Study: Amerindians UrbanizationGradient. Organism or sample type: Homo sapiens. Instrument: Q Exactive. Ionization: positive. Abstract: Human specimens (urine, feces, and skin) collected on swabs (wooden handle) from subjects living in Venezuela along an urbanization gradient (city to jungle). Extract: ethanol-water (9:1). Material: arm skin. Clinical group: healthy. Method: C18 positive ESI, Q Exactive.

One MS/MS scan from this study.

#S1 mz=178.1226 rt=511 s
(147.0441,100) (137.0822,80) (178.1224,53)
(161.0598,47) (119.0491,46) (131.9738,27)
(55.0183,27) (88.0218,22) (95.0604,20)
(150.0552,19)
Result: Best ion formula, uncertain: C11H16NO+. This scan alone may not settle the call.
